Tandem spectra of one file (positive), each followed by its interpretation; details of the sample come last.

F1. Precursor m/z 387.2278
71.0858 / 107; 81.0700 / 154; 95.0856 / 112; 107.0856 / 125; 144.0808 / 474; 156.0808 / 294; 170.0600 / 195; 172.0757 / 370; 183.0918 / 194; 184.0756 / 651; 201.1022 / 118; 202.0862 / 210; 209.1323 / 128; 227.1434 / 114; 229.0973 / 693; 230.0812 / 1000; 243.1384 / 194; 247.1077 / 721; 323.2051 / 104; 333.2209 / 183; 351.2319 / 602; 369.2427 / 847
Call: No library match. No formula scored well. By mass alone: 156.0808 C11H10N+, 144.0808 C10H10N+, 107.0856 C8H11+, 95.0856 C7H11+, 81.0700 C6H9+, 71.0858 C5H11+. RT = 4.7 min

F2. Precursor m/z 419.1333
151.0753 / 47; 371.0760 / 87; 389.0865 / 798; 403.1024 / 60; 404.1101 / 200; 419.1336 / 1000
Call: Tentatively 7-Hydroxy-3,3',4',5,6,8-hexamethoxyflavone, COc1ccc(-c2oc3c(OC)c(O)c(OC)c(OC)c3c(=O)c2OC)cc1OC or a related isomer (C21H22O9, [M+H]+). Estimated probability 0.52. RT = 4.7 min.
Candidates for C21H22O9 [M+H]+, with the chance of each: COc1ccc(-c2oc3c(OC)c(OC)c(OC)c(O)c3c(=O)c2OC)cc1OC: 0.30; Natsudaidain, COc1ccc(-c2oc3c(OC)c(OC)c(OC)c(OC)c3c(=O)c2O)cc1OC: 0.07; 7-Hydroxy-3,3',4',5,6,8-hexamethoxyflavone, COc1ccc(-c2oc3c(OC)c(O)c(OC)c(OC)c3c(=O)c2OC)cc1OC: 0.05; Gardenin A, COc1cc(-c2cc(=O)c3c(O)c(OC)c(OC)c(OC)c3o2)cc(OC)c1OC: 0.03; none of these: 0.55
Peak formulas, by exact mass: 151.0753 C9H11O2+; 371.0760 C19H15O8+ loss of C2H8O; 389.0865 C19H17O9+ loss of C2H6; 403.1024 C20H19O9+ loss of CH4; 404.1101 C20H20O9+•; 419.1336 precursor

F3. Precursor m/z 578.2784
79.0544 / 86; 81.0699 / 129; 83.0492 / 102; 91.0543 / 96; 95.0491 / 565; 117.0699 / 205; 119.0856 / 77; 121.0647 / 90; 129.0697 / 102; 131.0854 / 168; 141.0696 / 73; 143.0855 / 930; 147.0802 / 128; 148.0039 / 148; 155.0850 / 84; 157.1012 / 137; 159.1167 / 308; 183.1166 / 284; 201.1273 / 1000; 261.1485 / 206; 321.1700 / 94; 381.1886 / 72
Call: Ion C26H44NO13+, likely [M+NH4]+ of C26H40O13; structure open. Estimated probability 0.88. RT = 4.8 min.
Peak formulas, by exact mass: 79.0544 C6H7+; 81.0699 C6H9+; 83.0492 C5H7O+; 91.0543 C7H7+; 95.0491 C6H7O+; 117.0699 C9H9+; 119.0856 C9H11+; 121.0647 C8H9O+; 129.0697 C10H9+; 131.0854 C10H11+; 141.0696 C11H9+; 143.0855 C11H11+; 147.0802 C10H11O+; 155.0850 C12H11+; 157.1012 C12H13+; 159.1167 C12H15+; 183.1166 C14H15+; 201.1273 C14H17O+; 261.1485 C16H21O3+; 321.1700 C18H25O5+

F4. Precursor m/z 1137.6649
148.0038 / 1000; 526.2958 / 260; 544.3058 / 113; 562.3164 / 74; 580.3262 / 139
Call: Tentatively CC(CCCC(C)C1CCC2C3C(O)CC4CC(O)CCC4(C)C3CC(O)C12C)C(=O)NCCS(=O)(=O)O or a related isomer (C29H51NO7S, [2M+Na]+). Another ion of the same compound would help confirm this. Estimated probability 0.52. RT = 4.6 min

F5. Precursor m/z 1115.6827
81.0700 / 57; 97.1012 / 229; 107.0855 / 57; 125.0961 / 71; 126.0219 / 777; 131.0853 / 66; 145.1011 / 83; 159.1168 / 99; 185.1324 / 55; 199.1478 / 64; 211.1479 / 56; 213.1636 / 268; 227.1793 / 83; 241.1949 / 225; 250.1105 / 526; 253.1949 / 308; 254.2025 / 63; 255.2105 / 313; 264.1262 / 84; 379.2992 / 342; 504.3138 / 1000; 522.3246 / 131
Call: Tentatively CC(CCCC(C)C1CCC2C3C(O)CC4CC(O)CCC4(C)C3CC(O)C12C)C(=O)NCCS(=O)(=O)O or a related isomer (C29H51NO7S, [2M+H]+). Another ion of the same compound would help confirm this. Estimated probability 0.52. RT = 4.6 min.
Peak formulas, by exact mass: 81.0700 C6H9+; 97.1012 C7H13+; 107.0855 C8H11+; 125.0961 C8H13O+; 126.0219 C2H8NO3S+; 131.0853 C10H11+; 145.1011 C11H13+; 159.1168 C12H15+; 185.1324 C14H17+; 199.1478 C15H19+; 211.1479 C16H19+; 213.1636 C16H21+; 227.1793 C17H23+; 241.1949 C18H25+; 250.1105 C10H20NO4S+; 253.1949 C19H25+; 255.2105 C19H27+; 264.1262 C11H22NO4S+; 504.3138 C29H46NO4S+

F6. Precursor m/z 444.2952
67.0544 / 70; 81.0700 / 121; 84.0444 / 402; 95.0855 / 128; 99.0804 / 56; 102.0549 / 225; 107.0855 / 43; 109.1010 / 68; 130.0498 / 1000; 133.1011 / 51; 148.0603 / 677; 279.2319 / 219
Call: Tentatively 2-(17-carboxyheptadecanoylamino)pentanedioic acid, O=C(O)CCCCCCCCCCCCCCCCC(=O)NC(CCC(=O)O)C(=O)O or a related isomer (C23H41NO7, [M+H]+). Estimated probability 0.52. RT = 4.7 min.
Candidates for C23H41NO7 [M+H]+, with the chance of each: 2-(17-carboxyheptadecanoylamino)pentanedioic acid, O=C(O)CCCCCCCCCCCCCCCCC(=O)NC(CCC(=O)O)C(=O)O: 0.17; O=C(O)CCC(NC(=O)CCCCCCCC1OC1CCCCCCCCO)C(=O)O (in silico): 0.05; CCCCCCC(O)CC1OC1CCCCCCCC(=O)NC(CCC(=O)O)C(=O)O (in silico): 0.04; none of these: 0.74
Peak formulas, by exact mass: 67.0544 C5H7+; 81.0700 C6H9+; 84.0444 C4H6NO+; 95.0855 C7H11+; 99.0804 C6H11O+; 102.0549 C4H8NO2+; 107.0855 C8H11+; 109.1010 C8H13+; 130.0498 C5H8NO3+; 133.1011 C10H13+; 148.0603 C5H10NO4+; 279.2319 C18H31O2+ loss of C5H11NO5

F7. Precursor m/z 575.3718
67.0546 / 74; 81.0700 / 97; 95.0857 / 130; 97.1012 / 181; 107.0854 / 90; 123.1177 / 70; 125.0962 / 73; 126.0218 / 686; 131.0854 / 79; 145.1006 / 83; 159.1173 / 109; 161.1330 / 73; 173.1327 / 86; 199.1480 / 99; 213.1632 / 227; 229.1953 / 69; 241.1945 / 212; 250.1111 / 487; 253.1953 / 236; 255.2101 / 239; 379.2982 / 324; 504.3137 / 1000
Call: Tentatively CC(CCCC(C)C1CCC2C3C(O)CC4CC(O)CCC4(C)C3CC(O)C12C)C(=O)NCCS(=O)(=O)O or a related isomer (C29H51NO7S, [M+NH4]+). Estimated probability 0.52. RT = 4.6 min.
Candidates for C29H51NO7S [M+NH4]+, with the chance of each: CC(CCCC(C)C1CCC2C3C(O)CC4CC(O)CCC4(C)C3CC(O)C12C)C(=O)NCCS(=O)(=O)O: 0.25; none of these: 0.75
Peak formulas, by exact mass: 67.0546 C5H7+; 81.0700 C6H9+; 95.0857 C7H11+; 97.1012 C7H13+; 107.0854 C8H11+; 123.1177 C9H15+; 125.0962 C8H13O+; 126.0218 C2H8NO3S+; 131.0854 C10H11+; 145.1006 C11H13+; 159.1173 C12H15+; 161.1330 C12H17+; 173.1327 C13H17+; 199.1480 C15H19+; 213.1632 C16H21+; 229.1953 C17H25+; 241.1945 C18H25+; 250.1111 C10H20NO4S+; 253.1953 C19H25+; 255.2101 C19H27+; 504.3137 C29H46NO4S+ loss of H9NO3

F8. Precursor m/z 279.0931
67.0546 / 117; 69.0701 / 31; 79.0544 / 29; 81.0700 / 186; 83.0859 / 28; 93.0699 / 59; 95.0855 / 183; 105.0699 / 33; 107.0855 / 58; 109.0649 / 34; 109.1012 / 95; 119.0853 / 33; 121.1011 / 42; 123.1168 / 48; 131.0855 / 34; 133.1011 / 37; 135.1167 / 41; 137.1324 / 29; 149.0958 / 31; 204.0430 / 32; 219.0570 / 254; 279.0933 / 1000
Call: Ion formula C18H16OP+; adduct and structure open. RT = 4.8 min

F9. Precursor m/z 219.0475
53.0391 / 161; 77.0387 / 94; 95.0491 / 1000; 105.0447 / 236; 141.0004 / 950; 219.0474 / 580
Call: Likely Diphenylsulfone, O=S(=O)(c1ccccc1)c1ccccc1 (C12H10O2S, [M+H]+). Estimated probability 0.89. RT = 4.8 min.
Candidates for C12H10O2S [M+H]+, with the chance of each: Diphenylsulfone, O=S(=O)(c1ccccc1)c1ccccc1: 0.89; none of these: 0.11
Peak formulas, by exact mass: 53.0391 C4H5+ loss of C8H6O2S; 77.0387 C6H5+ phenyl; 95.0491 C6H7O+ loss of C6H4OS; 141.0004 C6H5O2S+ (*S(=O)(=O)c1ccccc1); 219.0474 precursor

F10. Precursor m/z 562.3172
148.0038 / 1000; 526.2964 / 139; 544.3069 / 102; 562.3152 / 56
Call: Ion C29H49NNaO6S+, likely [M+Na]+ of C29H49NO6S; structure open. Estimated probability 0.89. RT = 4.8 min.
Peak formulas, by exact mass: 544.3069 C29H47NNaO5S+ loss of H2O; 562.3152 precursor

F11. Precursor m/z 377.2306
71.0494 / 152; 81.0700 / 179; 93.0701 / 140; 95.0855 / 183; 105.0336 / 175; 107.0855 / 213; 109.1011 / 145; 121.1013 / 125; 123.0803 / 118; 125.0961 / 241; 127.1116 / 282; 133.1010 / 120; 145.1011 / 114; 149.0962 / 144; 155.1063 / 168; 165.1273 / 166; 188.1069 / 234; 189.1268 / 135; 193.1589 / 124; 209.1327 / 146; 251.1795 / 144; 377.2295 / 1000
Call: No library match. No formula scored well. By mass alone: 165.1273 C11H17O+, 155.1063 C9H15O2+, 149.0962 C10H13O+, 145.1011 C11H13+, 133.1010 C10H13+, 127.1116 C8H15O+, 125.0961 C8H13O+, 123.0803 C8H11O+, 121.1013 C9H13+, 109.1011 C8H13+, 107.0855 C8H11+, 95.0855 C7H11+, 93.0701 C7H9+, 81.0700 C6H9+, 71.0494 C4H7O+. RT = 4.7 min

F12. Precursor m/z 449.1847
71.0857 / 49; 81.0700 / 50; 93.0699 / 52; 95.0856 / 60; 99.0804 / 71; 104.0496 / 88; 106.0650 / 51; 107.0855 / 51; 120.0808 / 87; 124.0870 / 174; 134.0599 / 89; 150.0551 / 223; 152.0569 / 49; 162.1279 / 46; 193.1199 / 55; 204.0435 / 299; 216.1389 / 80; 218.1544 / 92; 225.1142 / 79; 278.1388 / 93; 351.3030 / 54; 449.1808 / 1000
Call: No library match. Formula candidates: C24H26ClN6O+ 0.24; C21H29N4O5S+ 0.11. By mass alone: 162.1279 C11H16N+, 124.0870 C6H10N3+, 120.0808 C8H10N+, 107.0855 C8H11+, 106.0650 C7H8N+, 104.0496 C7H6N+, 99.0804 C6H11O+, 95.0856 C7H11+, 93.0699 C7H9+, 81.0700 C6H9+, 71.0857 C5H11+. RT = 4.7 min

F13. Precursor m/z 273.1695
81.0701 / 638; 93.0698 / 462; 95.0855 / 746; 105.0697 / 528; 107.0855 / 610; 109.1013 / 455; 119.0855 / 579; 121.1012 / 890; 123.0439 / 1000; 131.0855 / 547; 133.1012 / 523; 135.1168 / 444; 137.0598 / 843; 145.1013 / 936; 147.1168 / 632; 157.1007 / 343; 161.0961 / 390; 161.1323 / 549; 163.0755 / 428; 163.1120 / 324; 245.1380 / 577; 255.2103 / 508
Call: Tentative composition C14H25O5+. Estimated probability 0.63. RT = 4.6 min.
Peak formulas, by exact mass: 81.0701 C6H9+ loss of C8H16O5; 93.0698 C7H9+ loss of C7H16O5; 95.0855 C7H11+ loss of C7H14O5; 105.0697 C8H9+ loss of C6H16O5; 107.0855 C8H11+ loss of C6H14O5; 109.1013 C8H13+ loss of C6H12O5; 119.0855 C9H11+ loss of C5H14O5; 121.1012 C9H13+ loss of C5H12O5; 123.0439 C7H7O2+ loss of C7H18O3; 131.0855 C10H11+ loss of C4H14O5; 133.1012 C10H13+ loss of C4H12O5; 135.1168 C10H15+ loss of C4H10O5; 137.0598 C8H9O2+ loss of C6H16O3; 145.1013 C11H13+ loss of C3H12O5; 147.1168 C11H15+ loss of C3H10O5; 157.1007 C12H13+ loss of C2H12O5; 161.0961 C11H13O+ loss of C3H12O4; 161.1323 C12H17+ loss of C2H8O5; 163.1120 C11H15O+ loss of C3H10O4; 245.1380 C12H21O5+ loss of C2H4

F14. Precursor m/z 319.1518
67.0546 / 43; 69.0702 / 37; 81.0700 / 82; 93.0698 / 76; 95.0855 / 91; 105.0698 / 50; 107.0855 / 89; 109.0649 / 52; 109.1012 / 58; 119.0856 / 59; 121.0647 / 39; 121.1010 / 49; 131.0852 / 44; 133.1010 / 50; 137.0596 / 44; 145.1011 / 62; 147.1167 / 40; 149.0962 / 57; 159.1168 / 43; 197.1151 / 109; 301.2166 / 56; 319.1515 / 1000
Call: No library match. No formula scored well. By mass alone: 159.1168 C12H15+, 149.0962 C10H13O+, 147.1167 C11H15+, 145.1011 C11H13+, 133.1010 C10H13+, 131.0852 C10H11+, 121.1010 C9H13+, 121.0647 C8H9O+, 119.0856 C9H11+, 109.1012 C8H13+, 109.0649 C7H9O+, 107.0855 C8H11+, 105.0698 C8H9+, 95.0855 C7H11+, 93.0698 C7H9+, 81.0700 C6H9+, 69.0702 C5H9+, 67.0546 C5H7+. RT = 4.8 min

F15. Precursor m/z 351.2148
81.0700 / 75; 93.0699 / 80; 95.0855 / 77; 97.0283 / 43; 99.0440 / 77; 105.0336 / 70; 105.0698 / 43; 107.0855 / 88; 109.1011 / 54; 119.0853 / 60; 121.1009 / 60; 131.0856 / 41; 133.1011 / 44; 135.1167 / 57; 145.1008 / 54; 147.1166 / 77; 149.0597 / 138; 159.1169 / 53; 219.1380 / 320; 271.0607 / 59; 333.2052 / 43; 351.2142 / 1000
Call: Tentative composition C18H32NaO5+. Another ion of the same compound would help confirm this. Estimated probability 0.66. RT = 4.8 min.
Peak formulas, by exact mass: 81.0700 C6H9+; 93.0699 C7H9+; 95.0855 C7H11+; 97.0283 C5H5O2+; 99.0440 C5H7O2+; 105.0336 C7H5O+; 105.0698 C8H9+; 107.0855 C8H11+; 109.1011 C8H13+; 119.0853 C9H11+; 121.1009 C9H13+; 131.0856 C10H11+; 133.1011 C10H13+; 135.1167 C10H15+; 145.1008 C11H13+; 147.1166 C11H15+; 149.0597 C9H9O2+; 159.1169 C12H15+ loss of C6H17NaO5; 351.2142 precursor

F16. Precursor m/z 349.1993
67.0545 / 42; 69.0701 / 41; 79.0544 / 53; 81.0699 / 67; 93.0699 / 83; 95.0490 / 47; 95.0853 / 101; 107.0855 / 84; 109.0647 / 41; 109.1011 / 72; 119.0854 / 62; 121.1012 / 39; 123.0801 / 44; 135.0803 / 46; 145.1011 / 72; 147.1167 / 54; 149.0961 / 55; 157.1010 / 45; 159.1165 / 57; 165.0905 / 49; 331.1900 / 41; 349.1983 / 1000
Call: Tentative composition C18H30NaO5+. Another ion of the same compound would help confirm this. Estimated probability 0.63. RT = 4.8 min.
Peak formulas, by exact mass: 67.0545 C5H7+; 69.0701 C5H9+; 79.0544 C6H7+; 81.0699 C6H9+; 93.0699 C7H9+; 95.0490 C6H7O+; 95.0853 C7H11+; 107.0855 C8H11+; 109.0647 C7H9O+; 109.1011 C8H13+; 119.0854 C9H11+; 121.1012 C9H13+; 123.0801 C8H11O+; 135.0803 C9H11O+; 145.1011 C11H13+; 147.1167 C11H15+; 149.0961 C10H13O+; 157.1010 C12H13+ loss of C6H17NaO5; 159.1165 C12H15+ loss of C6H15NaO5; 165.0905 C10H13O2+ loss of C8H17NaO3; 349.1983 precursor

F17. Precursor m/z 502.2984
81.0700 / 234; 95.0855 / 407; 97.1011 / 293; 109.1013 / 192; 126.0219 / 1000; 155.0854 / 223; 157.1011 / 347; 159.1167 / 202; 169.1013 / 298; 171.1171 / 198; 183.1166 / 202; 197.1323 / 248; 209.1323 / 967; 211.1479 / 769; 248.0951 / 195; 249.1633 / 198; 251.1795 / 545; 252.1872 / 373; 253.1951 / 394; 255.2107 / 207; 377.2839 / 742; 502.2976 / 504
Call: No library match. Formula candidates: C29H44NO4S+ 0.83. Assuming C29H44NO4S+: fragments: 377.2839 C27H37O+, 255.2107 C19H27+, 253.1951 C19H25+, 251.1795 C19H23+, 249.1633 C19H21+, 248.0951 C10H18NO4S+, 211.1479 C16H19+, 209.1323 C16H17+, 197.1323 C15H17+, 183.1166 C14H15+, 171.1171 C13H15+, 169.1013 C13H13+, 159.1167 C12H15+, 157.1011 C12H13+, 155.0854 C12H11+, 126.0219 C2H8NO3S+, 109.1013 C8H13+, 97.1011 C7H13+, 95.0855 C7H11+, 81.0700 C6H9+. RT = 4.5 min

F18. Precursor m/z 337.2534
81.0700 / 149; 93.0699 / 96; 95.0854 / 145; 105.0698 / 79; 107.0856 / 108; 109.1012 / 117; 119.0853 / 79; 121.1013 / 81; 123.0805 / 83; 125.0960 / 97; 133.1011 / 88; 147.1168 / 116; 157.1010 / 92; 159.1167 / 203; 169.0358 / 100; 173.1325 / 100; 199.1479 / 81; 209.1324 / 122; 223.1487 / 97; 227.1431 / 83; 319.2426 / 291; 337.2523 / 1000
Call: Tentative composition C24H33O+. This scan alone may not settle the call. Estimated probability 0.87. RT = 4.7 min.
Peak formulas, by exact mass: 81.0700 C6H9+; 93.0699 C7H9+; 95.0854 C7H11+; 105.0698 C8H9+; 107.0856 C8H11+; 109.1012 C8H13+; 119.0853 C9H11+; 121.1013 C9H13+; 123.0805 C8H11O+; 125.0960 C8H13O+; 133.1011 C10H13+; 147.1168 C11H15+ loss of C13H18O; 157.1010 C12H13+ loss of C12H20O; 159.1167 C12H15+ loss of C12H18O; 173.1325 C13H17+ loss of C11H16O; 199.1479 C15H19+ loss of C9H14O; 209.1324 C16H17+ loss of C8H16O; 223.1487 C17H19+ loss of C7H14O; 227.1431 C16H19O+ loss of C8H14; 319.2426 C24H31+ loss of H2O; 337.2523 precursor

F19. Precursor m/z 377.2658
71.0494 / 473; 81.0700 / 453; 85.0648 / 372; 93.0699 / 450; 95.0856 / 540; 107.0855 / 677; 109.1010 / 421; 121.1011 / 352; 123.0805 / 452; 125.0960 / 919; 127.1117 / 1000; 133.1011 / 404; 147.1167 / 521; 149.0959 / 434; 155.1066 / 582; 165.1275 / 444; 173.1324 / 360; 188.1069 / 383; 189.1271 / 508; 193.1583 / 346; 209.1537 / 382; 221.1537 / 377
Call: Tentative composition C21H38NaO4+. Another ion of the same compound would help confirm this. Estimated probability 0.81. RT = 4.8 min.
Peak formulas, by exact mass: 71.0494 C4H7O+; 81.0700 C6H9+; 85.0648 C5H9O+; 93.0699 C7H9+; 95.0856 C7H11+; 107.0855 C8H11+; 109.1010 C8H13+; 121.1011 C9H13+; 123.0805 C8H11O+; 125.0960 C8H13O+; 127.1117 C8H15O+; 133.1011 C10H13+; 147.1167 C11H15+; 149.0959 C10H13O+; 155.1066 C9H15O2+; 165.1275 C11H17O+; 173.1324 C13H17+; 189.1271 C13H17O+ loss of C8H21NaO3; 193.1583 C13H21O+ loss of C8H17NaO3; 209.1537 C13H21O2+ loss of C8H17NaO2; 221.1537 C14H21O2+ loss of C7H17NaO2

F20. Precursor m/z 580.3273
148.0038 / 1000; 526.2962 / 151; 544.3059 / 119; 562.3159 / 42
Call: Tentatively CC(CCCC(C)C1CCC2C3C(O)CC4CC(O)CCC4(C)C3CC(O)C12C)C(=O)NCCS(=O)(=O)O or a related isomer (C29H51NO7S, [M+Na]+). Likely class: Steroids and steroid derivatives. Estimated probability 0.51. RT = 4.8 min.
Peak formulas, by exact mass: 562.3159 C29H49NNaO6S+ loss of H2O

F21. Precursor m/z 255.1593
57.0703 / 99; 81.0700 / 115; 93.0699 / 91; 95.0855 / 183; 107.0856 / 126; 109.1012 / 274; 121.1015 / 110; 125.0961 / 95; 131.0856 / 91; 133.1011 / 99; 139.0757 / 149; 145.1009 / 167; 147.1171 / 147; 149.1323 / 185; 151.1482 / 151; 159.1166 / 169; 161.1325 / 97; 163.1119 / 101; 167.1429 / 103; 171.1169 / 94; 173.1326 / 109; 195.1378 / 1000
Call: Ion C14H23O4+, likely [M+H]+ of C14H22O4; structure open. Estimated probability 0.74. RT = 4.8 min.
Peak formulas, by exact mass: 57.0703 C4H9+ loss of C10H14O4; 81.0700 C6H9+ loss of C8H14O4; 93.0699 C7H9+ loss of C7H14O4; 95.0855 C7H11+ loss of C7H12O4; 107.0856 C8H11+ loss of C6H12O4; 109.1012 C8H13+ loss of C6H10O4; 121.1015 C9H13+ loss of C5H10O4; 125.0961 C8H13O+ loss of C6H10O3; 131.0856 C10H11+ loss of C4H12O4; 133.1011 C10H13+ loss of C4H10O4; 139.0757 C8H11O2+ loss of C6H12O2; 145.1009 C11H13+ loss of C3H10O4; 147.1171 C11H15+ loss of C3H8O4; 149.1323 C11H17+ loss of C3H6O4; 151.1482 C11H19+ loss of C3H4O4; 159.1166 C12H15+ loss of C2H8O4; 161.1325 C12H17+ loss of C2H6O4; 163.1119 C11H15O+ loss of C3H8O3; 167.1429 C11H19O+ loss of C3H4O3; 171.1169 C13H15+ loss of CH8O4; 173.1326 C13H17+ loss of CH6O4; 195.1378 C12H19O2+ loss of C2H4O2

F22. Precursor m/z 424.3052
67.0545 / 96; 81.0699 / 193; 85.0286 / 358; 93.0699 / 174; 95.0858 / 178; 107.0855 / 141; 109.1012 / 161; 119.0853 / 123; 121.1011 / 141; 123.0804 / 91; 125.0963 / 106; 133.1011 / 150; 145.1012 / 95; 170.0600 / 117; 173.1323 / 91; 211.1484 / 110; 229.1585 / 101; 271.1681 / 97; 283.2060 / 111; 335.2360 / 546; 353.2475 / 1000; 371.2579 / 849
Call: Likely 3-Dehydrocholic acid, CC(CCC(=O)O)C1CCC2C3C(O)CC4CC(=O)CCC4(C)C3CC(O)C12C or a close isomer (C24H38O5, [M+NH4]+). Estimated probability 0.80. RT = 4.7 min.
Candidates for C24H38O5 [M+NH4]+, with the chance of each: 3-Dehydrocholic acid, CC(CCC(=O)O)C1CCC2C3C(O)CC4CC(=O)CCC4(C)C3CC(O)C12C: 0.36; none of these: 0.64
Peak formulas, by exact mass: 67.0545 C5H7+; 81.0699 C6H9+; 85.0286 C4H5O2+; 93.0699 C7H9+; 95.0858 C7H11+; 107.0855 C8H11+; 109.1012 C8H13+; 119.0853 C9H11+; 121.1011 C9H13+; 123.0804 C8H11O+; 125.0963 C8H13O+; 133.1011 C10H13+; 145.1012 C11H13+; 170.0600 C11H8NO+; 173.1323 C13H17+; 211.1484 C16H19+; 229.1585 C16H21O+ loss of C8H21NO4; 335.2360 C24H31O+ loss of H11NO4; 353.2475 C24H33O2+ loss of H9NO3; 371.2579 C24H35O3+ loss of 2 H2O + NH3

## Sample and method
Source given for the study: environmental samples
Mass spectrometer: Q Exactive
Method: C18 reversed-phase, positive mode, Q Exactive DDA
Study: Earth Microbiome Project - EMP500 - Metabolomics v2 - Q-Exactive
